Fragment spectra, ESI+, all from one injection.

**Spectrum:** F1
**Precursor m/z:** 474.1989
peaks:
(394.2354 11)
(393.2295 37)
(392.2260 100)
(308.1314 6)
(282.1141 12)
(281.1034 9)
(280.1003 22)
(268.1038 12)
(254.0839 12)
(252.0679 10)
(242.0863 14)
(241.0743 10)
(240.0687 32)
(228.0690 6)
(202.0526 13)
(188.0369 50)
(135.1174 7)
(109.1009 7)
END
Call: Fragments with one fitting formula: 135.1174 C10H15+, 109.1009 C8H13+. No confident formula. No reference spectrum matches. It comes off at 4.9 min.

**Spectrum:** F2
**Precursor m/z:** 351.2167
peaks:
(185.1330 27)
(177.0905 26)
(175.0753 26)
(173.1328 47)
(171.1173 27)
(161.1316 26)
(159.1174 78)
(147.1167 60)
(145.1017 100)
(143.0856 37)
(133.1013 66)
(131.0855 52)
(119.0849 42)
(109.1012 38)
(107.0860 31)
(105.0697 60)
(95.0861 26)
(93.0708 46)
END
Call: Ion C20H31O5+, likely [M+H]+ of C20H30O5; structure open. It comes off at 5.4 min.
Candidates for C20H30O5 [M+H]+, with the chance of each: CC(CCC1(C)C(C)CCC23COC(=O)C2=CC(O)CC31)CC(=O)O (0.06) | CC1C2=CC(=O)OC2(O)CC2C1C(O)CC1C(C)(CO)CCCC21C (0.05) | CC(CCC1(C)C(C)CCC2(C(=O)O)C(C=O)=CCCC21)CC(=O)O (0.03) | none of these (0.86)
Peak formulas, by exact mass: 93.0708 C7H9+ | 95.0861 C7H11+ | 105.0697 C8H9+ | 107.0860 C8H11+ | 109.1012 C8H13+ | 119.0849 C9H11+ | 131.0855 C10H11+ | 133.1013 C10H13+ | 143.0856 C11H11+ | 145.1017 C11H13+ | 147.1167 C11H15+ | 159.1174 C12H15+ | 171.1173 C13H15+ | 173.1328 C13H17+ | 175.0753 C11H11O2+ | 177.0905 C11H13O2+ | 185.1330 C14H17+

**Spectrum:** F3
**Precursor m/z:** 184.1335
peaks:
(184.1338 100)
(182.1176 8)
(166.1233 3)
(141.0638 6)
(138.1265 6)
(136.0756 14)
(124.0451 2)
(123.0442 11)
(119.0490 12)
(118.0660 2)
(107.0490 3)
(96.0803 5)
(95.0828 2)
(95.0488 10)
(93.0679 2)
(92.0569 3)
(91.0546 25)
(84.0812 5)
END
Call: Ion C10H18NO2+, likely [M+H]+ of C10H17NO2; structure open. It comes off at 0.8 min.
Peak formulas, by exact mass: 84.0812 C5H10N+ | 91.0546 C7H7+ (loss of C3H11NO2) | 95.0488 C6H7O+ (loss of C4H11NO) | 96.0803 C6H10N+ (loss of C4H8O2) | 107.0490 C7H7O+ (loss of C3H11NO) | 118.0660 C8H8N+ (loss of C2H10O2) | 136.0756 C8H10NO+ (loss of C2H8O) | 166.1233 C10H16NO+ (loss of H2O) | 184.1338 C10H18NO2+ (precursor)

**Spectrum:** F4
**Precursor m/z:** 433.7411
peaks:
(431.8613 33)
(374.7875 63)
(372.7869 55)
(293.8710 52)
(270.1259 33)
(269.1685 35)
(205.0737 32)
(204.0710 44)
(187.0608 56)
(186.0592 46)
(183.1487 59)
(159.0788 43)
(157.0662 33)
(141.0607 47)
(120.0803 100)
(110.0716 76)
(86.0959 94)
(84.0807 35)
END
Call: Fragments with one fitting formula: 110.0716 C5H8N3+, 84.0807 C5H10N+. Often a marker: 110.0716 (histidine immonium), 84.0807 (lysine or pipecolate immonium); isomers are possible. No confident formula. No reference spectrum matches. It comes off at 3.7 min.

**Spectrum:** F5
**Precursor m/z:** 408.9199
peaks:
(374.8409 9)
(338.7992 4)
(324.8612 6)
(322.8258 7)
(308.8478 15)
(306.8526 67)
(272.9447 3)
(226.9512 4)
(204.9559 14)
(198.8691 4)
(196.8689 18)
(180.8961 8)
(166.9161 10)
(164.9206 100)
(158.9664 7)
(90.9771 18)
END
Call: Reads as inorganic or metal-containing ion. It comes off at 0.5 min.

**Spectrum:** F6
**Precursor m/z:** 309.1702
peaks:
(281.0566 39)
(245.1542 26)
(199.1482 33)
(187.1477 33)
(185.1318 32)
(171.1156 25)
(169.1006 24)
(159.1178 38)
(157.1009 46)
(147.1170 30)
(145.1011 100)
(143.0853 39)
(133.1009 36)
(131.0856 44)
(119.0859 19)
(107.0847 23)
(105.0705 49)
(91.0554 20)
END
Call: Ion C17H25O5+, likely [M+H]+ of C17H24O5; structure open. It comes off at 4.7 min.
Candidates for C17H24O5 [M+H]+, with the chance of each: CC12C(=O)OC3CC4C(O)CCCC4C4(CCC1(O)OC4)C32 (0.08) | C=CCC1C(=O)OC2OC3(C)CCC4C(C)CCC1C24OO3 (0.06) | none of these (0.86)
Peak formulas, by exact mass: 105.0705 C8H9+ | 107.0847 C8H11+ | 119.0859 C9H11+ | 131.0856 C10H11+ | 133.1009 C10H13+ | 143.0853 C11H11+ | 145.1011 C11H13+ | 147.1170 C11H15+ | 157.1009 C12H13+ | 159.1178 C12H15+ | 169.1006 C13H13+ | 185.1318 C14H17+ | 187.1477 C14H19+ | 199.1482 C15H19+ | 245.1542 C16H21O2+ (loss of CH2O2 + H2O)

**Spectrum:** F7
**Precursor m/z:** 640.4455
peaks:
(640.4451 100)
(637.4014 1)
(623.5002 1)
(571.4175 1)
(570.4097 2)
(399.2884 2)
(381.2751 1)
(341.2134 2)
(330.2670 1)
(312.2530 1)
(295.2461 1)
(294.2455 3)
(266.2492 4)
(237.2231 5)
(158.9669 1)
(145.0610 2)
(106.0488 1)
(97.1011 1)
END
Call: Fragments with one fitting formula: 145.0610 C5H9N2O3+, 97.1011 C7H13+. No confident formula. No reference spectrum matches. It comes off at 10.3 min.

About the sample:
Species: Kyphosus
Instrument: maXis
Material: gut digesta
Extract: 50% MeOH/H2O
Method: polar C18, ESI positive, DDA, maXis HD
Gut section: hindgut 1
Project: Fishgut Samples from Kona June 2019
